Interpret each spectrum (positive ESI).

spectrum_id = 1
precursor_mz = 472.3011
    149.1327 0.01 [C11H17+]
    158.0805 0.02 [C7H12NO3+]
    159.1186 0.01
    161.1313 0.01
    187.1494 0.01 [C14H19+]
    201.1631 0.01
    211.1467 0.02
    213.1652 0.01 [C16H21+]
    215.1799 0.02 [C16H23+]
    229.1458 0.01
    255.2098 0.01
    298.2703 0.01 [C18H36NO2+]
    321.2504 0.01
    339.2666 0.04
    381.3175 0.01
    397.2681 0.10 [C24H38NaO3+ loss of C2H5NO2]
    398.2088 0.01
    398.2681 0.02
    414.2970 0.05
    415.2971 0.03
    416.3050 0.01
    452.2480 0.01
    454.2216 0.01
    454.2907 0.09 [C26H41NNaO4+ loss of H2O]
    455.2909 0.02
    456.2954 0.01
    470.2575 0.04
    472.3022 1.00 [precursor]
Assignment: Tentatively glycodeoxycholic acid, CC(CCC(=O)NCC(=O)O)C1CCC2C3CCC4CC(O)CCC4(C)C3CC(O)C12C (C26H43NO5, [M+Na]+). Class: Steroids and steroid derivatives. Retention time: 5.1 min.
Possible structures for C26H43NO5 [M+Na]+ (probability): 0.60 glycodeoxycholic acid, CC(CCC(=O)NCC(=O)O)C1CCC2C3CCC4CC(O)CCC4(C)C3CC(O)C12C; 0.03 CC(CCC(=O)NCC(=O)O)C1CCC2C3C(O)CC4CCCCC4(C)C3CC(O)C12C (in silico); 0.37 not listed

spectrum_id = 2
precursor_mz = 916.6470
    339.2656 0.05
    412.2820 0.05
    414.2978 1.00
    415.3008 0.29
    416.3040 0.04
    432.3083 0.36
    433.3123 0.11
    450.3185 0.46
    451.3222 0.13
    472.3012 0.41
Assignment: Ion formula probably C52H90N3O10+. This ion alone may not settle the call. Retention time: 5.1 min.

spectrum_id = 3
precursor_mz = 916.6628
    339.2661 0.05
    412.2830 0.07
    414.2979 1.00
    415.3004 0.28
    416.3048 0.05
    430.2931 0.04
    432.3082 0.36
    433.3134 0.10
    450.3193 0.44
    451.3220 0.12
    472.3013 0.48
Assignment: Ion formula probably C52H90N3O10+. This ion alone may not settle the call. Retention time: 5.1 min.

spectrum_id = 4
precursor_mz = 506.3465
    107.0870 0.21 [C8H11+]
    133.0988 0.18
    135.1157 0.18 [C10H15+]
    145.1049 0.29
    157.1007 0.18 [C12H13+]
    159.1175 0.43 [C12H15+]
    161.1322 0.21 [C12H17+]
    171.1152 0.23 [C13H15+]
    173.1281 0.23
    185.1233 0.19
    199.1447 0.20
    211.1475 0.20 [C16H19+]
    213.1594 0.26
    227.1767 0.22 [C17H23+]
    241.1975 0.22
    251.1709 0.37
    253.1929 0.37 [C19H25+]
    267.2107 0.89 [C20H27+]
    279.2080 0.40
    321.2579 0.29
    349.2835 0.51
    350.2900 0.18 [C18H40NO5+]
    377.2842 1.00 [C27H37O+]
    378.2853 0.38
    395.2916 0.18 [C27H39O2+]
    452.3096 0.87 [C29H42NO3+ loss of 3 H2O]
    453.3144 0.31
    486.2390 0.19
Assignment: Ion formula probably C29H48NO6+. Retention time: 5.2 min.

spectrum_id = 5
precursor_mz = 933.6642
    337.2522 0.21 [C24H33O+]
    412.2823 1.00
    413.2909 0.39 [C23H41O6+]
    414.2977 0.49
    415.3069 0.13 [C23H43O6+]
    430.2931 0.72
    431.3039 0.31 [C23H43O7+]
    432.3104 0.23
    433.3031 0.06
    448.3036 0.32
    449.3108 0.09 [C23H45O8+]
    450.3168 0.16
    451.3251 0.07 [C23H47O8+]
    452.3104 0.11
    454.3289 0.26
    455.3322 0.07
    466.3142 0.59
    467.3192 0.14
    470.3209 0.16
    472.3081 0.23
    484.3624 0.12
    488.2980 0.76
    489.3098 0.14
    490.3505 0.09
    504.2510 0.06
    506.3380 0.06
    508.3598 0.21
    530.3470 0.10
Assignment: Ion formula probably C54H93O12+. Class: Steroids and steroid derivatives. This ion alone may not settle the call. Retention time: 5.3 min.

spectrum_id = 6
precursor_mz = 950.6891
    337.2511 0.19 [C24H33O+]
    412.2832 1.00 [C26H38NO3+]
    413.2958 0.34
    414.2992 0.92 [C26H40NO3+]
    415.3013 0.20
    430.2947 0.86 [C26H40NO4+]
    431.3039 0.50
    432.3041 0.22
    448.3012 0.44
    449.3045 0.16
    450.3018 0.13
    450.3243 0.16 [C26H44NO5+]
    452.3179 0.23
    454.3316 0.27
    464.2782 0.44 [C29H38NO4+]
    465.2834 0.13
    466.3134 0.92
    467.3189 0.30
    470.3299 0.23
    472.3285 0.23 [C25H46NO7+]
    473.3171 0.11 [C36H41+]
    484.3563 0.20
    488.2989 0.97
    489.3032 0.33
    500.3247 0.12
    504.2628 0.15
    508.3639 0.17 [C29H50NO6+]
    530.3394 0.19
Assignment: Ion formula probably C54H96NO12+. Class: Steroids and steroid derivatives. This ion alone may not settle the call. Retention time: 5.3 min.

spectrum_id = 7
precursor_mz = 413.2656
    107.0835 0.06
    121.1013 0.12 [C9H13+]
    133.1021 0.07 [C10H13+]
    145.1016 0.09 [C11H13+]
    147.1176 0.11 [C11H15+]
    158.0753 0.07
    159.1164 0.12 [C12H15+]
    161.1309 0.13
    171.1154 0.06
    173.1346 0.07
    175.1458 0.08
    177.1262 0.08
    185.1331 0.07 [C14H17+]
    187.1474 0.07
    199.1472 0.06
    201.1640 0.14 [C15H21+]
    209.1328 0.07 [C16H17+]
    211.1462 0.11
    213.1649 0.13 [C16H21+]
    215.1445 0.07 [C15H19O+]
    215.1804 0.20 [C16H23+]
    225.1662 0.06
    229.1571 0.09
    229.1932 0.07
    243.1725 0.07
    321.2603 0.08 [C24H33+ loss of H5NaO4]
    339.2662 0.11
    413.2637 1.00 [precursor]
Assignment: Ion formula probably C24H38NaO4+. This ion alone may not settle the call. Retention time: 5.4 min.

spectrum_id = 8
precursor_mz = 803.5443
    129.1056 0.04
    184.0706 0.09
    337.2362 0.08
    351.2818 0.05
    355.2594 0.06
    373.2773 0.04
    393.2631 0.06
    411.1835 0.04 [C24H27O6+]
    412.2887 0.08
    413.1831 0.06
    413.2646 1.00
    414.2665 0.39
    414.2921 0.38
    415.2099 0.07
    415.2566 0.06 [C27H36NaO2+]
    415.2877 0.19 [C26H39O4+]
    417.2488 0.05
    429.2517 0.05
    431.2172 0.11
    431.2738 0.05
    432.3121 0.08
    437.1927 0.17
    438.2007 0.04
    454.2987 0.07
    472.3008 0.22
    488.2961 0.23
    489.2895 0.14
    490.2917 0.14
Assignment: Ion formula probably C48H76NaO8+. Retention time: 5.4 min.

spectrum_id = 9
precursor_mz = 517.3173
    119.0852 0.08 [C9H11+]
    133.0998 0.07 [C10H13+]
    145.1006 0.12 [C11H13+]
    159.1169 0.11 [C12H15+]
    161.1326 0.06 [C12H17+]
    171.1126 0.08
    173.1317 0.06 [C13H17+]
    175.1492 0.07
    184.0732 0.14
    185.1318 0.07 [C14H17+]
    199.1478 0.10 [C15H19+]
    201.1637 0.07 [C15H21+]
    213.1623 0.29 [C16H21+]
    215.1785 0.12 [C16H23+]
    227.1813 0.15
    241.1941 0.13 [C18H25+]
    255.2116 0.19
    355.1884 0.06
    365.3194 0.42 [C24H45S+]
    366.3224 0.11
    369.2065 0.05 [C20H33O4S+]
    383.3286 0.35
    384.3348 0.11
    401.3384 0.06
    463.2827 1.00 [C27H43O4S+ loss of 3 H2O]
    464.2861 0.42
    465.2794 0.10
    481.3038 0.06
Assignment: C27H49O7S+; most likely C27H48O7S as [M+H]+. No structure assigned. Retention time: 5.4 min.
Possible structures for C27H48O7S [M+H]+ (probability): 0.13 CC(CCCC(C)C1CCC2C3C(O)CC4CC(O)CCC4(C)C3CC(O)C12C)COS(=O)(=O)O (in silico); 0.87 not listed

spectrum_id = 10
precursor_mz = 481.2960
    133.1008 0.19 [C10H13+]
    145.1029 0.32 [C8H17S+]
    147.1162 0.22 [C11H15+]
    157.1013 0.17 [C12H13+]
    159.1163 0.27 [C12H15+]
    161.1316 0.17 [C12H17+]
    171.1162 0.17 [C13H15+]
    173.1325 0.16 [C13H17+]
    184.0750 0.23
    185.1324 0.25 [C14H17+]
    187.1470 0.18 [C14H19+]
    199.1477 0.39 [C15H19+]
    201.1642 0.24 [C15H21+]
    213.1627 0.54 [C16H21+]
    215.1752 0.26
    227.1435 0.19
    227.1777 0.35 [C17H23+]
    241.1944 0.24 [C18H25+]
    254.2027 0.21
    255.2100 0.50 [C19H27+]
    337.2513 0.45
    365.3158 0.79
    366.3236 0.24
    383.3279 0.70 [C27H43O+ loss of H2O4S]
    384.3303 0.19
    412.2829 0.65
    463.2846 1.00 [C27H43O4S+ loss of H2O]
    464.2911 0.31
Assignment: Ion formula probably C27H45O5S+. This scan alone may not settle the call. Retention time: 5.4 min.

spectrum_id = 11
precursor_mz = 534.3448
    105.0690 0.04 [C8H9+]
    133.1030 0.06 [C7H17S+]
    145.1015 0.08 [C11H13+]
    147.1139 0.06
    159.1168 0.08 [C12H15+]
    161.1310 0.04 [C12H17+]
    184.0723 0.08
    199.1460 0.09 [C15H19+]
    213.1590 0.12
    215.1768 0.10 [C16H23+]
    227.1778 0.08 [C17H23+]
    241.1877 0.07
    253.1928 0.06 [C19H25+]
    255.2091 0.12 [C19H27+]
    355.1867 0.06
    365.3171 0.36
    366.3246 0.15
    369.2067 0.04
    383.3294 0.87 [C24H47OS+]
    384.3289 0.20
    385.3376 0.05
    401.3417 0.26 [C24H49O2S+]
    402.3336 0.06 [C26H44NO2+]
    463.2857 1.00 [C27H43O4S+ loss of H9NO3]
    464.2872 0.32
    465.2853 0.08 [C23H45O7S+ loss of C4H7N]
    481.3005 0.06 [C27H45O5S+ loss of 2 H2O + NH3]
Assignment: Ion formula probably C27H52NO7S+. Retention time: 5.5 min.

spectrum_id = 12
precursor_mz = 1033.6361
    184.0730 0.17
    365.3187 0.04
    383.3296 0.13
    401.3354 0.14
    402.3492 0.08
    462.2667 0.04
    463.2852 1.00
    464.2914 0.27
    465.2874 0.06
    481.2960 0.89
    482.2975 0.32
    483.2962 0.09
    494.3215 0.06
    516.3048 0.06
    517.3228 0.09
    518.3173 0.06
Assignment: C54H97O14S2+; most likely C27H48O7S as [2M+H]+. No structure assigned. This ion alone may not settle the call. Retention time: 5.5 min.

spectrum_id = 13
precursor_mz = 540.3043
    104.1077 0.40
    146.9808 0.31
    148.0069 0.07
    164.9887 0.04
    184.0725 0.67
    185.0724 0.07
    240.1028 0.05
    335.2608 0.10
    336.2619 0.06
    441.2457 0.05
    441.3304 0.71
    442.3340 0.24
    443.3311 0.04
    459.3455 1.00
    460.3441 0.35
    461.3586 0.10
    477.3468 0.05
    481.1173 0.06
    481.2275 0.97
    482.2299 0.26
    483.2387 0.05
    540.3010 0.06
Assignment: Ion formula probably C28H47NO7P+. This scan alone may not settle the call. Much of the strong signal is not assigned to this ion. Retention time: 5.5 min.

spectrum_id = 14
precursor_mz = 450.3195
    107.0851 0.28 [C8H11+]
    109.0988 0.18
    133.1013 0.26 [C10H13+]
    135.1144 0.23
    145.1016 0.19 [C11H13+]
    147.1152 0.25 [C11H15+]
    158.0813 0.33 [C7H12NO3+]
    159.1167 0.22 [C12H15+]
    161.1320 0.28 [C12H17+]
    163.1471 0.18 [C12H19+]
    175.1485 0.24 [C13H19+]
    177.1287 0.28 [C12H17O+]
    187.1478 0.23 [C14H19+]
    189.1619 0.20 [C14H21+]
    199.1481 0.19 [C15H19+]
    201.1645 0.55 [C15H21+]
    211.1478 0.35 [C16H19+]
    213.1635 0.26 [C16H21+]
    215.1780 0.53 [C16H23+]
    225.1631 0.21 [C17H21+]
    227.1805 0.20 [C17H23+]
    229.1585 0.30 [C16H21O+]
    229.1942 0.26 [C17H25+]
    321.2555 0.55 [C24H33+]
    339.2672 1.00 [C24H35O+]
    340.2667 0.19 [C23H34NO+]
    414.2964 0.83 [C26H40NO3+ loss of 2 H2O]
    415.3035 0.38
Assignment: Likely Glycoursodeoxycholic acid, CC(CCC(=O)NCC(=O)O)C1CCC2C3C(O)CC4CC(O)CCC4(C)C3CCC12C (C26H43NO5, [M+H]+). Retention time: 5.6 min.
Possible structures for C26H43NO5 [M+H]+ (probability): 0.82 Glycoursodeoxycholic acid, CC(CCC(=O)NCC(=O)O)C1CCC2C3C(O)CC4CC(O)CCC4(C)C3CCC12C; 0.03 glycodeoxycholic acid, CC(CCC(=O)NCC(=O)O)C1CCC2C3CCC4CC(O)CCC4(C)C3CC(O)C12C; 0.15 not listed

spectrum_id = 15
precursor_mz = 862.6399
    337.2497 0.11 [C24H33O+]
    338.2557 0.05
    369.2762 0.94 [C25H37O2+]
    370.2805 0.25
    387.2871 1.00 [C25H39O3+]
    388.2904 0.25
    405.2966 0.13 [C25H41O4+]
    412.2837 0.15 [C26H38NO3+]
    413.2855 0.07
    414.2965 0.06
    430.2956 0.06 [C26H40NO4+]
    440.3355 0.14 [C25H46NO5+]
    445.2936 0.08 [C27H41O5+]
    472.2994 0.15
Assignment: Ion formula probably C50H88NO10+. This ion alone may not settle the call. Retention time: 5.7 min.

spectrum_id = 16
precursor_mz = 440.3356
    107.0871 0.06 [C8H11+]
    115.0753 0.08 [C6H11O2+]
    119.0842 0.04 [C9H11+]
    145.1001 0.07 [C11H13+]
    147.1160 0.07 [C11H15+]
    159.1146 0.06 [C12H15+]
    161.1292 0.07
    171.1190 0.05
    185.1324 0.07 [C14H17+]
    187.1489 0.08 [C14H19+]
    199.1469 0.10 [C15H19+]
    201.1618 0.05 [C15H21+]
    209.1296 0.07 [C16H17+]
    211.1468 0.06 [C16H19+]
    213.1628 0.20 [C16H21+]
    225.1646 0.05 [C17H21+]
    227.1435 0.14 [C16H19O+]
    227.1756 0.10
    241.1954 0.05 [C18H25+]
    259.1685 0.07
    261.1750 0.05
    319.2424 0.09
    337.2490 0.18 [C24H33O+]
    338.2454 0.05 [C23H32NO+]
    369.2763 1.00 [C25H37O2+ loss of H9NO3]
    370.2805 0.27
    387.2888 0.10 [C25H39O3+ loss of 2 H2O + NH3]
    388.2842 0.04 [C24H38NO3+ loss of CH8O2]
Assignment: [M+NH4]+ of C25H42O5; probably Cholic Acid, Methyl Ester, COC(=O)CCC(C)C1CCC2C3C(O)CC4CC(O)CCC4(C)C3CC(O)C12C or a near isomer. Retention time: 5.7 min.
Possible structures for C25H42O5 [M+NH4]+ (probability): 0.27 Cholic Acid, Methyl Ester, COC(=O)CCC(C)C1CCC2C3C(O)CC4CC(O)CCC4(C)C3CC(O)C12C; 0.06 CC(CC(C)C1CCC2C3C(O)CC4CC(O)CCC4(C)C3CC(O)C12C)C(=O)O; 0.03 COC(=O)CCC(C)C1CC(O)C2C3C(O)CC4CC(O)CCC4(C)C3CCC12C; 0.64 not listed

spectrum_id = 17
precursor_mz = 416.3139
    95.0850 0.11 [C7H11+]
    105.0704 0.12 [C8H9+]
    107.0862 0.12 [C8H11+]
    119.0855 0.16 [C9H11+]
    131.0856 0.11 [C10H11+]
    133.1015 0.11 [C10H13+]
    135.1171 0.11 [C10H15+]
    145.1012 0.31 [C11H13+]
    147.1158 0.21 [C11H15+]
    159.1163 0.19 [C12H15+]
    161.1315 0.13 [C12H17+]
    171.1175 0.13 [C13H15+]
    173.1323 0.13 [C13H17+]
    187.1473 0.19 [C14H19+]
    189.1622 0.11 [C14H21+]
    199.1456 0.24 [C15H19+]
    201.1642 0.15 [C15H21+]
    213.1636 0.35 [C16H21+]
    215.1766 0.11 [C16H23+]
    227.1726 0.17
    228.1855 0.10
    239.1791 0.10 [C18H23+]
    241.1938 0.23 [C18H25+]
    254.2005 0.13
    255.2057 0.30
    289.2148 0.12 [C19H29O2+]
    397.3087 1.00
    398.3115 0.31
Assignment: Ion formula probably C26H42NO3+. Retention time: 5.8 min.

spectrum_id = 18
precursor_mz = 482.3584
    98.9861 0.06
    104.1071 0.68 [C5H14NO+]
    105.1113 0.04
    125.0005 0.24 [C2H6O4P+]
    155.0110 0.05
    184.0726 1.00 [C5H15NO4P+]
    185.0748 0.08
    240.0954 0.05
    308.2918 0.20
    339.2881 0.76 [C21H39O3+]
    340.2906 0.24
    480.3440 0.06
    482.3567 0.19 [precursor]
Assignment: Likely the lipid LPC O-16:0 (C24H52NO6P, [M+H]+). Retention time: 6.1 min.

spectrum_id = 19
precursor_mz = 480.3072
    98.9833 0.05 [H4O4P+]
    104.1069 0.41 [C5H14NO+]
    124.9981 0.19 [C2H6O4P+]
    181.0240 0.21 [C5H10O5P+]
    184.0729 1.00 [C5H15NO4P+]
    240.1005 0.22
    247.2360 0.04
    308.2925 0.13 [C20H38NO+]
    309.2962 0.05
    339.2872 0.74 [C21H39O3+]
    340.2886 0.14
Assignment: Composition C23H47NO7P+; not identified further. This scan alone may not settle the call. Retention time: 6.1 min.

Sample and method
Source given for the study: animalia
Mass spectrometer: maXis
Preparation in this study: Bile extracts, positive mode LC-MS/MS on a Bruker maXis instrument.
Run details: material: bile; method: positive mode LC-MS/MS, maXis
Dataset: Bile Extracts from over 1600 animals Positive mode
Keywords: Bile Acids, Animals, Bile Salts
